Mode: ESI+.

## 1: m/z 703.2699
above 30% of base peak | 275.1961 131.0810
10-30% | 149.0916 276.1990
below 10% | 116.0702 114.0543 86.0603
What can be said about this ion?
Low-mass fragments fit 149.0916 C5H13N2O3+, 131.0810 C5H11N2O2+, 116.0702 C5H10NO2+, 114.0543 C5H8NO2+, 86.0603 C4H8NO+. No formula scored well. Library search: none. tR 6.0 min.

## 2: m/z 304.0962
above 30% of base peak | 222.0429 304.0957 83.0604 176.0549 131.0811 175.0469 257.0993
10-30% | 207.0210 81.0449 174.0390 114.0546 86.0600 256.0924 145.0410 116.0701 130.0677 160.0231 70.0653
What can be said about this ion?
Neutral losses: CH4S to 256.0924. Low-mass fragments fit 131.0811 C5H11N2O2+, 116.0701 C5H10NO2+, 114.0546 C5H8NO2+, 86.0600 C4H8NO+, 83.0604 C4H7N2+, 81.0449 C4H5N2+, 70.0653 C4H8N+. No formula scored well. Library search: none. tR 7.7 min.

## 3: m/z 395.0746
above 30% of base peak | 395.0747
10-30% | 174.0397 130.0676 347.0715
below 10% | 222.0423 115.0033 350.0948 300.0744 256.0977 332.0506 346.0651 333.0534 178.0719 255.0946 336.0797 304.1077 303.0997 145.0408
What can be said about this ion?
Neutral losses: CH4S to 347.0715. No formula scored well. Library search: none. tR 10.7 min.

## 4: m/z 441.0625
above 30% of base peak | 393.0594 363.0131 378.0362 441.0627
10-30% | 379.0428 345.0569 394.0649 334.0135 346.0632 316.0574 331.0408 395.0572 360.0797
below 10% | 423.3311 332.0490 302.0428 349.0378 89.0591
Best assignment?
Neutral losses: CH2O2 to 395.0572, CH4S to 393.0594. Formula candidates: C22H17O8S+ (96% of fragment height). If C22H17O8S+: fragment formulas: 395.0572 C21H15O6S+, 393.0594 C21H13O8+, 379.0428 C20H11O8+, 349.0378 C16H13O7S+, 345.0569 C21H13O3S+, 331.0408 C20H11O3S+. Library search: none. tR 11.6 min.

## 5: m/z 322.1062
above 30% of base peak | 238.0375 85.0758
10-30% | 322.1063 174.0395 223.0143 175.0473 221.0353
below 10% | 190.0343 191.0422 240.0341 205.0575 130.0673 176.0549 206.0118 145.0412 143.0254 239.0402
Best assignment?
Low-mass fragments fit 85.0758 C4H9N2+. Formula candidates: C11H20N3O6S+ (77% of fragment height). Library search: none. tR 6.9 min.

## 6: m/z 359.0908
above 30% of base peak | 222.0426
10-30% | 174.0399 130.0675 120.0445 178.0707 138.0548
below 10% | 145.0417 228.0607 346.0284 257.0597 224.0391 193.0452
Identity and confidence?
Low-mass fragments fit 138.0548 C7H8NO2+. Formula candidates: C14H19N2O7S+ (89% of fragment height). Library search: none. tR 9.1 min.

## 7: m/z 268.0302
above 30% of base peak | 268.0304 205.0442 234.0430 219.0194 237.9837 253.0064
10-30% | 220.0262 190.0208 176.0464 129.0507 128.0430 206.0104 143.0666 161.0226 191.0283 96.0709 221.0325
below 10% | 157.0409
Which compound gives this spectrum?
Neutral losses: H2S to 234.0430, CH4S to 220.0262. No formula scored well. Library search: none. tR 10.0 min.

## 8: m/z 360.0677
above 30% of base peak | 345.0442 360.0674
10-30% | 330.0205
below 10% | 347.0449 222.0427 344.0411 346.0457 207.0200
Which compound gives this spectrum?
Formula candidates: C13H18N3O5S2+ (76% of fragment height). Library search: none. tR 9.8 min.

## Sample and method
Organism or sample type: Burkholderia cenocepacia
Instrument: impact II
Medium: M9 minimal medium
Extract: ethyl acetate
Strain: K56-2
Genotype: hmgA mutant (pyomelanin-producing)
Method: positive mode, impact II
Data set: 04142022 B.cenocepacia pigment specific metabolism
